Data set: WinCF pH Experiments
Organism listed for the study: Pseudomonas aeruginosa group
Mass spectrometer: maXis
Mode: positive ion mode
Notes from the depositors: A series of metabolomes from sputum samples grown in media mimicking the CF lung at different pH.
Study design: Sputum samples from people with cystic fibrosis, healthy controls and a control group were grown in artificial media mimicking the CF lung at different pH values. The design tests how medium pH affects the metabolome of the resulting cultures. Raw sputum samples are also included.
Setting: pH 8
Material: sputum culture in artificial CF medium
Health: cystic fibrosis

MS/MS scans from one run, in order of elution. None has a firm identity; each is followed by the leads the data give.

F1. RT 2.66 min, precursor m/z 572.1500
82.0160:149 [C3H2N2O+•]; 85.0445:155; 112.0477:540; 125.0751:155; 127.0471:142; 135.0274:179; 136.0618:252 [C5H6N5+]; 152.0550:999 [C4H10NO5+]; 152.0825:202; 153.0561:151; 209.0757:153 [C6H13N2O6+]; 216.0871:146; 216.1302:155; 332.0838:149; 398.9257:129; 461.1373:129; 468.7366:153; 489.2357:146
Call: Tentative composition C20H27N7O11P+. Confidence 0.58.
Ranked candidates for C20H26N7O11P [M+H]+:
- Cc1cn(C2CC(OP(=O)(O)OCC3OC(n4cnc5c(=O)[nH]c(N)nc54)CC3O)C(CO)O2)c(=O)[nH]c1=O, p=0.20
- Cc1cn(C2CC(O)C(COP(=O)(O)OC3CC(n4cnc5c(=O)[nH]c(N)nc54)OC3CO)O2)c(=O)[nH]c1=O, p=0.05
- Cc1cn(C2CC(CO)C(OP(=O)(O)OCC3OC(n4cnc5c(=O)[nH]c(N)nc54)CC3O)O2)c(=O)[nH]c1=O, p=0.05
- COC1C(OP(=O)(O)OCC2OC(n3cnc4c(N)ncnc43)CC2O)C(CO)OC1n1ccc(=O)[nH]c1=O, p=0.04
- other, p=0.66

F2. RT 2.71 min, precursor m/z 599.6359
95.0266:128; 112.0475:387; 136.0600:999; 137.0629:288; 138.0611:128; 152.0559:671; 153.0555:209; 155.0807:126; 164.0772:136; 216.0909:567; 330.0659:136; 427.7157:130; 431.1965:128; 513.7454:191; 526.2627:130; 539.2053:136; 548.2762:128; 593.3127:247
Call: No annotation.

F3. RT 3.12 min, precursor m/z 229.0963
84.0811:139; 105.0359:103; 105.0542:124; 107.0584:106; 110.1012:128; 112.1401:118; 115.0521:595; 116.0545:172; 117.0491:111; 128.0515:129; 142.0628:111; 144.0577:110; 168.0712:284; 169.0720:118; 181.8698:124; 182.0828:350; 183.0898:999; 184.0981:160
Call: Tentative composition C13H13N2O2+. Some main peaks are unassigned, so the spectrum may be mixed.

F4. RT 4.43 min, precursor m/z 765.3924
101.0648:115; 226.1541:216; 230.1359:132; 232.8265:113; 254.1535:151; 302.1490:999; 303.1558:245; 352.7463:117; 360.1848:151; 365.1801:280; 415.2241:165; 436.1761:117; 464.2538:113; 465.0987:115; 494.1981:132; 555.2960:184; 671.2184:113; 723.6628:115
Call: Unassigned.

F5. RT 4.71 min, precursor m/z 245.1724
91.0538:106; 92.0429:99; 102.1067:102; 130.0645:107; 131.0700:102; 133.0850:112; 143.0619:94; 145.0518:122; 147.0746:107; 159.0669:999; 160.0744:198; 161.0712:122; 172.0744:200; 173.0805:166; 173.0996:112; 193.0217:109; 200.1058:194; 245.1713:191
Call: Unknown.

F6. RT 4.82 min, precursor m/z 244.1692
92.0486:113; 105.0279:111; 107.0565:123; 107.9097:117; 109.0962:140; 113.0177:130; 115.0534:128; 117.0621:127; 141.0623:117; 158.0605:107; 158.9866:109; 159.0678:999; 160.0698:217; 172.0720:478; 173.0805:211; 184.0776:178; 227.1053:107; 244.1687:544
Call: Likely formula C16H21NO ([M+H]+, ion C16H22NO+). Some main peaks are unassigned, so the spectrum may be mixed.

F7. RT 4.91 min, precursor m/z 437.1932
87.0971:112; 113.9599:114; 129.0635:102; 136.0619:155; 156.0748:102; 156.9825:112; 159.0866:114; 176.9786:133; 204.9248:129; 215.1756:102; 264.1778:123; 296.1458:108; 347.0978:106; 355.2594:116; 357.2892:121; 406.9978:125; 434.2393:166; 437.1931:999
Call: Ion formula C24H30NaO6+; adduct and structure open. This ion alone may not settle the call. Some main peaks are unassigned, so the spectrum may be mixed.

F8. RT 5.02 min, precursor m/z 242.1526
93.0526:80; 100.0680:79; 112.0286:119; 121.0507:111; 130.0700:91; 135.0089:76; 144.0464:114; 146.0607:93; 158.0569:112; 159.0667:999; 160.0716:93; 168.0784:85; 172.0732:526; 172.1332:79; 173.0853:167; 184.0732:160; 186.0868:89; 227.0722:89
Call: Tentative composition C16H20NO+. Some main peaks are unassigned, so the spectrum may be mixed.

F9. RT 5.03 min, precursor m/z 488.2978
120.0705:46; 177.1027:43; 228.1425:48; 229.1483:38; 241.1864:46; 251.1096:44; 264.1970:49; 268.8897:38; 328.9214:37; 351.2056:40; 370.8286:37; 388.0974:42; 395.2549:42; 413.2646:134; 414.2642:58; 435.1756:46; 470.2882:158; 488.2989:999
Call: Tentative composition C26H43NNaO6+.

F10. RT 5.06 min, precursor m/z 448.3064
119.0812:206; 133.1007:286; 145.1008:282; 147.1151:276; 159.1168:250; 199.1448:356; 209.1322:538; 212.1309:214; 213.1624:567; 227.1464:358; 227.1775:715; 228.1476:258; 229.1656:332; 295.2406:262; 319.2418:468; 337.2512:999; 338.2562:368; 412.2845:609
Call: Tentatively glycocholic acid, CC(CCC(=O)NCC(=O)O)C1CCC2C3C(O)CC4CC(O)CCC4(C)C3CC(O)C12C or a related isomer (C26H43NO6, [M+H-H2O]+).

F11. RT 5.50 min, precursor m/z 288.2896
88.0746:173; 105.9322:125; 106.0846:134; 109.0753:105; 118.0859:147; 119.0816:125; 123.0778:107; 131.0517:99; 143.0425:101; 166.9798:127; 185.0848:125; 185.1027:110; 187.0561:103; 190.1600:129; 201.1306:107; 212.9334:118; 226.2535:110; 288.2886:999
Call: Ion formula C17H38NO2+; adduct and structure open. Some main peaks are unassigned, so the spectrum may be mixed.

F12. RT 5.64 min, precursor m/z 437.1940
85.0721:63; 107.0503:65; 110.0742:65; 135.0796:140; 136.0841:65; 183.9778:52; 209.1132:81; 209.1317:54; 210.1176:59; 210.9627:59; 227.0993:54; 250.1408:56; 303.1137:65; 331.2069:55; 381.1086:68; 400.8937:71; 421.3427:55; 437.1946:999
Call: Tentative composition C24H30NaO6+.

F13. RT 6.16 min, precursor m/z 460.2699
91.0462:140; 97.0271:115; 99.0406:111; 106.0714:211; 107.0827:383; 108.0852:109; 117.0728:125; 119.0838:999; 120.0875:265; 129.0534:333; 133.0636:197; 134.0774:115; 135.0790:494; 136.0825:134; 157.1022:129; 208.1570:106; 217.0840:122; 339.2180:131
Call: Tentative composition C26H38NO6+. This scan alone may not settle the call. Some main peaks are unassigned, so the spectrum may be mixed.

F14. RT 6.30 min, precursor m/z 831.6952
133.0598:110 [C4H9N2O3+]; 184.0719:999; 185.0810:195 [C9H13O4+]; 247.2444:116; 283.0222:98; 284.8813:92; 415.1313:108; 415.2244:92; 416.4608:95; 446.0626:110; 448.8799:140; 503.0983:97; 630.6116:128 [C46H78+•]; 639.4025:94; 648.7149:92; 671.7700:121; 716.4092:108; 829.4989:100
Call: A weak lead: SM 42:0;O4, C47H97N2O8P, [M+H-H2O]+. Confidence 0.65.

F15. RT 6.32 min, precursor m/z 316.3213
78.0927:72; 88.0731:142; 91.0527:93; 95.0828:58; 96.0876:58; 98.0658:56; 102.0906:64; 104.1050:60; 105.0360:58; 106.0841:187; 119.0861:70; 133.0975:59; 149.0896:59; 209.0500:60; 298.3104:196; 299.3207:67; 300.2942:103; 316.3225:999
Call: Ion formula C19H42NO2+; adduct and structure open.

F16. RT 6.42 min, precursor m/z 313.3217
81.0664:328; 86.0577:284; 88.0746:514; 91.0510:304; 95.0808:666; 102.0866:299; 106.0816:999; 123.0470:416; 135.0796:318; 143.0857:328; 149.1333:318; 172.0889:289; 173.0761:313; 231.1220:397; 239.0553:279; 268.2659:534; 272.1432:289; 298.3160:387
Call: Low-mass fragments fit 88.0746 C4H10NO+.

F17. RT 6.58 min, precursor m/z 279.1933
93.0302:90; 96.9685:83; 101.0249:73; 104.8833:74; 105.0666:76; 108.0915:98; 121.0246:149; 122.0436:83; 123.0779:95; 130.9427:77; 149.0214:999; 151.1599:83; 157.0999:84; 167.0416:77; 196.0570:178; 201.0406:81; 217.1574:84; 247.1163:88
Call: Tentative composition C15H28NaO3+.

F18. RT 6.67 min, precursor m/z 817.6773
53.0612:86; 89.0579:98; 104.1029:138; 124.9995:91 [C2H6O4P+]; 184.0734:999; 185.0772:187; 248.1546:95; 316.3189:89 [C19H42NO2+]; 319.8570:103; 407.2828:91; 437.1897:129; 459.9175:99; 476.2767:93; 518.3130:135; 520.5232:86; 552.2487:93; 561.4977:103 [C33H70O4P+]; 631.5648:93
Call: A weak lead: PC O-38:2, C46H90NO7P, [M+NH4]+. Confidence 0.62.

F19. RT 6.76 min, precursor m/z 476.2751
80.9431:80; 112.1109:72; 113.1404:72; 120.9643:70; 121.1034:79; 134.0868:77; 135.1110:71; 138.9737:68; 159.1145:68; 176.9922:105 [C3H7NaO5P+]; 177.0794:85; 195.0045:215; 313.2737:521 [C19H37O3+]; 339.2908:240; 402.7469:84; 415.2182:148; 433.2341:999 [C19H39NaO7P+ (C2H5N lost)]; 434.2342:122
Call: A weak lead: LPE 16:0, C21H44NO7P, [M+Na]+. Confidence 0.58.

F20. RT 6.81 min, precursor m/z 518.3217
83.0856:111 [C6H11+]; 104.1039:423; 104.1264:97; 105.1098:117; 130.1704:107; 146.9794:431; 184.0715:427; 264.2733:107; 293.2218:96 [C15H34O3P+]; 313.2765:490 [C22H35N+•]; 314.2728:105; 314.3212:98; 387.7772:107; 416.8340:96; 459.2475:999 [C21H41NaO7P+ (C3H9N lost)]; 460.2512:381; 461.2531:140; 516.1518:103
Call: Probably LPC 16:0, C24H50NO7P, as [M+Na]+. Confidence 0.75.

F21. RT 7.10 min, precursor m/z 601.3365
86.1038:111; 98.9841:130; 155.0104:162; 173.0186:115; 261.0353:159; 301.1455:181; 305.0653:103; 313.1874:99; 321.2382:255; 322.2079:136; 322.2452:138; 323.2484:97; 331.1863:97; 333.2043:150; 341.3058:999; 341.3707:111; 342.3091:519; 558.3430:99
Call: A weak lead: LPI 18:0, C27H53O12P, [M+H]+.

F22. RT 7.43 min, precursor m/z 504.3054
119.0794:61; 120.9622:103; 121.0812:50; 135.1105:85; 171.9401:52; 176.9911:71 [C3H7NaO5P+]; 187.1702:55 [C11H23O2+]; 195.0019:163 [C3H9NaO6P+]; 270.2802:66 [C17H36NO+]; 301.1439:52; 341.3047:500 [C21H41O3+]; 342.3075:106; 381.2977:66 [C21H42NaO4+]; 443.2526:165 [C21H41NaO6P+ (C2H7NO lost)]; 445.2519:64; 461.2639:999 [C21H43NaO7P+ (C2H5N lost)]; 462.2639:286; 463.2763:112 [C21H45NaO7P+ (C2H3N lost)]
Call: Probably LPE 18:0, C23H48NO7P, as [M+Na]+. Confidence 0.87.

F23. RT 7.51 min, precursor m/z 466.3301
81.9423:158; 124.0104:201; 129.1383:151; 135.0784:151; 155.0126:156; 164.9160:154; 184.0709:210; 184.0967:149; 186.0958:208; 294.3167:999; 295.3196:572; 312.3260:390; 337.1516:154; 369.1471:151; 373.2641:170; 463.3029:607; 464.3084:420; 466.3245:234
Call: Tentative composition C23H49NO6P+.

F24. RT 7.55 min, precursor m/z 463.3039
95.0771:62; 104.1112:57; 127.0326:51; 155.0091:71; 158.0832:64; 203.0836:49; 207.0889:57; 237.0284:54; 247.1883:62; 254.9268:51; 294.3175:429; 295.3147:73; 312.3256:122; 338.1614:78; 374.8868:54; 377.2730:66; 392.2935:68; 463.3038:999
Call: No annotation.

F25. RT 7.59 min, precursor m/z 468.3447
75.0399:88; 82.0610:88; 95.0840:91; 96.0797:80; 116.9802:80; 135.1174:86 [C10H15+]; 154.9394:91; 224.1431:82; 256.0414:83; 278.2532:87; 294.3156:999 [C20H40N+]; 295.3171:306; 296.3290:119 [C20H42N+]; 312.3249:315 [C20H42NO+]; 313.3300:113; 392.2917:99 [C20H43NO4P+ (C3H8O2 lost)]; 448.3249:91; 466.5352:191
Call: Tentative composition C23H51NO6P+. Confidence 0.84.
